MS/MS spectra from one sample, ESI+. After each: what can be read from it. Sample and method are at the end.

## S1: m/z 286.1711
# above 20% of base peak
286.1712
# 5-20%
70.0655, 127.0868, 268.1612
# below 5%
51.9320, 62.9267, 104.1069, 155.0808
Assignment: Precursor loses H2O to 268.1612. Low-mass fragments fit 127.0868 C6H11N2O+, 70.0655 C4H8N+. Commonly read as 70.0655 (proline immonium), though other structures fit. No formula scored well. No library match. Retention 1.4 min.

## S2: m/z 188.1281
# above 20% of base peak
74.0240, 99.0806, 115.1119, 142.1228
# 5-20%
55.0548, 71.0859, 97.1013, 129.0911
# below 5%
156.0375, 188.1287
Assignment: [M+H]+ of C9H17NO3; best candidate, uncertain: 2-amino-4-oxononanoic acid, CCCCCC(=O)CC(N)C(=O)O. Likely class: Carboxylic acids and derivatives. Confidence 0.68. Retention 1.4 min.
Possible structures for C9H17NO3 [M+H]+ (probability): 2-amino-4-oxononanoic acid, CCCCCC(=O)CC(N)C(=O)O 0.68 | other 0.32
Peaks: 55.0548: C4H7+ | 71.0859: C5H11+ | 74.0240: C2H4NO2+ | 97.1013: C7H13+ (loss of C2H5NO3) | 99.0806: C6H11O+ (loss of C3H7NO2) | 115.1119: C7H15O+ (loss of C2H3NO2) | 129.0911: C7H13O2+ (loss of C2H5NO) | 142.1228: C8H16NO+ (loss of CH2O2) | 188.1287: C9H18NO3+ precursor

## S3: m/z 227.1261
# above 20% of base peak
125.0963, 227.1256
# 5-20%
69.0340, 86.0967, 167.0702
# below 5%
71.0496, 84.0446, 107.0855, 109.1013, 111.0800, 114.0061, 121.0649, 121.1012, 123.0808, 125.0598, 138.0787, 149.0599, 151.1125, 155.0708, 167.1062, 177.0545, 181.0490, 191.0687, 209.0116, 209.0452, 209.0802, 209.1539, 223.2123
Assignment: Low-mass fragments fit 125.0963 C8H13O+, 125.0598 C7H9O2+, 121.1012 C9H13+, 109.1013 C8H13+, 107.0855 C8H11+, 86.0967 C5H12N+, 71.0496 C4H7O+. Commonly read as 86.0967 (leucine or isoleucine immonium), though other structures fit. No formula scored well. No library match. Retention 1.4 min.

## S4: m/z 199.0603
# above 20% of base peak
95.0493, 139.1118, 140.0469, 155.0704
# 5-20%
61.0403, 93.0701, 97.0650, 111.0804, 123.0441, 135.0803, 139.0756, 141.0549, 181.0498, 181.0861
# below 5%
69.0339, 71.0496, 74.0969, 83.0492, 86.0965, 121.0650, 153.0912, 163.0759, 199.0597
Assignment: [M+H]+ of C9H10O5; a weak lead is Syringic acid, COc1cc(C(=O)O)cc(OC)c1O or something close to it. Likely class: Benzene and substituted derivatives. A better scan would help confirm this. Confidence 0.62. Retention 1.4 min.
Possible structures for C9H10O5 [M+H]+ (probability): Syringic acid, COc1cc(C(=O)O)cc(OC)c1O 0.31 | 3-Hydroxy-4,5-dimethoxybenzoic acid, COc1cc(C(=O)O)cc(O)c1OC 0.17 | other 0.52
Peaks: 93.0701: C7H9+ | 95.0493: C6H7O+ | 97.0650: C6H9O+ | 111.0804: C7H11O+ (loss of C2O4) | 121.0650: C8H9O+ (loss of CH2O4) | 123.0441: C7H7O2+ (loss of C2H4O3) | 140.0469: C7H8O3+• | 141.0549: C7H9O3+ (loss of C2H2O2) | 155.0704: C8H11O3+ (loss of CO2) | 181.0498: C9H9O4+ (loss of H2O) | 199.0597: C9H11O5+ precursor

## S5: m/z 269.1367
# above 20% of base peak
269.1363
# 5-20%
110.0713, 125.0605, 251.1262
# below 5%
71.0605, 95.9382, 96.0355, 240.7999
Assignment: Ion formula probably C12H22NaO5+. A better scan would help confirm this. Retention 1.4 min.

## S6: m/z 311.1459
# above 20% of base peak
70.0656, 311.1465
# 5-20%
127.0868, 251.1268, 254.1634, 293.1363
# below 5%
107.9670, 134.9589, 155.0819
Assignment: Precursor loses H2O to 293.1363. Low-mass fragments fit 127.0868 C6H11N2O+, 70.0656 C4H8N+. Commonly read as 70.0656 (proline immonium), though other structures fit. Ranked ion formulas (unconfirmed): C12H19N6O4+ (72% of fragment height). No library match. Retention 1.5 min.

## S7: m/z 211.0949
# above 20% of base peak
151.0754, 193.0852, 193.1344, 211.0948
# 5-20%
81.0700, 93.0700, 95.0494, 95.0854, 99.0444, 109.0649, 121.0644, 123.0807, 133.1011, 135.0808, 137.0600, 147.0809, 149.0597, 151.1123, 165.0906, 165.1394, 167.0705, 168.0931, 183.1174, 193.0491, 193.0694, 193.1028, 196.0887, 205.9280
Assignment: Ion formula probably C9H16NaO4+. A better scan would help confirm this. Retention 1.5 min.

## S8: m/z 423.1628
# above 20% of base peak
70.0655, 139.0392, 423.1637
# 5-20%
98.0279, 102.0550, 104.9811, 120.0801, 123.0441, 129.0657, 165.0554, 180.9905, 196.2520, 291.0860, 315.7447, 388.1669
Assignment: Low-mass fragments fit 139.0392 C7H7O3+, 129.0657 C5H9N2O2+, 123.0441 C7H7O2+, 102.0550 C4H8NO2+, 70.0655 C4H8N+. Commonly read as 70.0655 (proline immonium), though other structures fit. No formula scored well. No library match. Retention 1.5 min.

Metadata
Source: Homo sapiens
Mass spectrometer: Q Exactive
Study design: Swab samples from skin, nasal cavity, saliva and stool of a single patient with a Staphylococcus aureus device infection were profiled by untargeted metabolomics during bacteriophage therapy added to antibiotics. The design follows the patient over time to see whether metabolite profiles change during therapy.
Material: saliva swab
Treatment: bacteriophage therapy with antibiotics
Extract: methanol-water (4:1)
Time: day 33
Method: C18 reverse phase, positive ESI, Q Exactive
Clinical group: Staphylococcus aureus device infection
Title: Bacteriophage
